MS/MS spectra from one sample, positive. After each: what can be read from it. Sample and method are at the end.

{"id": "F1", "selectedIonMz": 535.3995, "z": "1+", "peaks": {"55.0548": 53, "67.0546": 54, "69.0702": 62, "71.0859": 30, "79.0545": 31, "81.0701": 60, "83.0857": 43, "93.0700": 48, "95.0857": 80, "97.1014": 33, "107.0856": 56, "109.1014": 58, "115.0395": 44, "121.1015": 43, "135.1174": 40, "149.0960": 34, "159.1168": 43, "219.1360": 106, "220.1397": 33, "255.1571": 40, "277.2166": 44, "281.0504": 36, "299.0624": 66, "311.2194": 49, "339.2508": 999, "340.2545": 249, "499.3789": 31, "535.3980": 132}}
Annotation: Small ions: 109.1014 C8H13+, 107.0856 C8H11+, 95.0857 C7H11+, 81.0701 C6H9+, 69.0702 C5H9+, 67.0546 C5H7+, 55.0548 C4H7+. Retention 392 s.

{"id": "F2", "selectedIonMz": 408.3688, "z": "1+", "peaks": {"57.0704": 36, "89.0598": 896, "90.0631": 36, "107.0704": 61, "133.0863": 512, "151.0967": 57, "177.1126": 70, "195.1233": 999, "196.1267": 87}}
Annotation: [M+NH4]+ of C22H46O5; a weak lead is 2-[2-[2-(2-tetradecoxyethoxy)ethoxy]ethoxy]ethanol, CCCCCCCCCCCCCCOCCOCCOCCOCCO or something close to it. Likely class: Organooxygen compounds. Confidence 0.64. Retention 394 s.
Candidates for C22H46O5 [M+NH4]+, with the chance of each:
- 2-[2-[2-(2-tetradecoxyethoxy)ethoxy]ethoxy]ethanol, CCCCCCCCCCCCCCOCCOCCOCCOCCO: 0.64
- other: 0.36
Fragment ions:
- 107.0704: C4H11O3+
- 151.0967: C6H15O4+
- 195.1233: C8H19O5+

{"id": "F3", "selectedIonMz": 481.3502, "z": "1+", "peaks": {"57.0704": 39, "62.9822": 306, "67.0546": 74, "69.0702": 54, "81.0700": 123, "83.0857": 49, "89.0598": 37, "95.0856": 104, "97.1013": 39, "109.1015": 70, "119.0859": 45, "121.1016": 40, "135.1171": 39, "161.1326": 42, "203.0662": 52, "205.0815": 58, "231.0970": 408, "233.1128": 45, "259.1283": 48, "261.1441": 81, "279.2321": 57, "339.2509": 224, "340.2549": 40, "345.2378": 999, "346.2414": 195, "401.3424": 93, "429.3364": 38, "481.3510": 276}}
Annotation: Small ions: 109.1015 C8H13+, 95.0856 C7H11+, 81.0700 C6H9+, 69.0702 C5H9+, 67.0546 C5H7+. Retention 396 s.

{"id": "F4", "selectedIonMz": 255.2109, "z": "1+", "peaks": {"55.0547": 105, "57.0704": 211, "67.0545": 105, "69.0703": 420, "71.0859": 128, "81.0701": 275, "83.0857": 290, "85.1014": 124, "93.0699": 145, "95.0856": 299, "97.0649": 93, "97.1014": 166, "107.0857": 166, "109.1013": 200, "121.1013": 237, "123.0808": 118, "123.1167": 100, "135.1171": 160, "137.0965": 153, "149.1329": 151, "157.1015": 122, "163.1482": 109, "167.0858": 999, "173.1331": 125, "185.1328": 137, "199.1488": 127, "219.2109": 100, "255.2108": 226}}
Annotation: Best ion formula, uncertain: C19H27+. Possibly formed in the source. Confidence 0.86. Retention 392 s.
Fragment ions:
- 55.0547: C4H7+
- 57.0704: C4H9+ (C15H18 lost)
- 67.0545: C5H7+ (C14H20 lost)
- 69.0703: C5H9+ (C14H18 lost)
- 71.0859: C5H11+ (C14H16 lost)
- 81.0701: C6H9+ (C13H18 lost)
- 83.0857: C6H11+ (C13H16 lost)
- 85.1014: C6H13+ (C13H14 lost)
- 93.0699: C7H9+ (C12H18 lost)
- 95.0856: C7H11+ (C12H16 lost)
- 97.1014: C7H13+ (C12H14 lost)
- 107.0857: C8H11+ (C11H16 lost)
- 109.1013: C8H13+ (C11H14 lost)
- 121.1013: C9H13+ (C10H14 lost)
- 123.1167: C9H15+ (C10H12 lost)
- 135.1171: C10H15+ (C9H12 lost)
- 149.1329: C11H17+ (C8H10 lost)
- 157.1015: C12H13+ (C7H14 lost)
- 163.1482: C12H19+ (C7H8 lost)
- 173.1331: C13H17+ (C6H10 lost)
- 185.1328: C14H17+ (C5H10 lost)
- 199.1488: C15H19+ (C4H8 lost)
- 255.2108: C19H27+ (precursor)

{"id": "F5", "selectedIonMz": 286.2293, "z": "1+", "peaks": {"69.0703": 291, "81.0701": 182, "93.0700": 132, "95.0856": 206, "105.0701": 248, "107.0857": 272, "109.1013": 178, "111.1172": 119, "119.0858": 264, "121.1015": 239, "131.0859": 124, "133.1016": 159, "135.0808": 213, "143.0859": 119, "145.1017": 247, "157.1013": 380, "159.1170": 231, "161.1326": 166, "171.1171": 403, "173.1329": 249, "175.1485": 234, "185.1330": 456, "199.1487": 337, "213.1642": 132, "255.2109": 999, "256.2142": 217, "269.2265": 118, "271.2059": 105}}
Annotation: Small ions: 173.1329 C13H17+, 171.1171 C13H15+, 161.1326 C12H17+, 159.1170 C12H15+, 157.1013 C12H13+, 145.1017 C11H13+, 143.0859 C11H11+, 133.1016 C10H13+, 131.0859 C10H11+, 121.1015 C9H13+, 119.0858 C9H11+, 111.1172 C8H15+, 109.1013 C8H13+, 107.0857 C8H11+, 105.0701 C8H9+, 95.0856 C7H11+, 93.0700 C7H9+, 81.0701 C6H9+, 69.0703 C5H9+. Retention 392 s.

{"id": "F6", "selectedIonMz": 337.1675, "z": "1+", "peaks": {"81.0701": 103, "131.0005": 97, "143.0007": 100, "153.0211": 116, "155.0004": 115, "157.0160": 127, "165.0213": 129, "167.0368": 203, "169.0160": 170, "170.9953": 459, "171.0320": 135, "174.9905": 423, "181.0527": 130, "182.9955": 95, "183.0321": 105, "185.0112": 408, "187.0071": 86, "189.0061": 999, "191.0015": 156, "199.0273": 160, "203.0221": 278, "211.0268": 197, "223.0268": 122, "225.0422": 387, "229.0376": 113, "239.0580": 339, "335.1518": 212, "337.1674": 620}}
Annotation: Reads as metal adduct ion. Confidence 0.88. Retention 394 s.

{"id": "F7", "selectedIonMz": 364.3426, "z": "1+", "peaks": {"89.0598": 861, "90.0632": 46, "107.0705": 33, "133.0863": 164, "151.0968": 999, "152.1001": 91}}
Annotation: [M+NH4]+ of C20H42O4; a weak lead is 2-[2-(2-tetradecoxyethoxy)ethoxy]ethanol, CCCCCCCCCCCCCCOCCOCCOCCO or something close to it. Likely class: Organooxygen compounds. Confidence 0.59. Retention 395 s.
Candidates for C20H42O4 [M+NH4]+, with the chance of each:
- 2-[2-(2-tetradecoxyethoxy)ethoxy]ethanol, CCCCCCCCCCCCCCOCCOCCOCCO: 0.59
- other: 0.41
Fragment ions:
- 151.0968: C6H15O4+

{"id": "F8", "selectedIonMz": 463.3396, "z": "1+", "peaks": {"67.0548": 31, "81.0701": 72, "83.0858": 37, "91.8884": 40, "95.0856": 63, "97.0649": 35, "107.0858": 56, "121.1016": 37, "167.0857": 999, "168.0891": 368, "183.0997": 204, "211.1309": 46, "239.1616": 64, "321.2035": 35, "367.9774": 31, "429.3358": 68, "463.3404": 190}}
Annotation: Small ions: 107.0858 C8H11+, 95.0856 C7H11+, 81.0701 C6H9+. Retention 393 s.

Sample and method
Source: Homo sapiens
Acquired on: Q Exactive
Study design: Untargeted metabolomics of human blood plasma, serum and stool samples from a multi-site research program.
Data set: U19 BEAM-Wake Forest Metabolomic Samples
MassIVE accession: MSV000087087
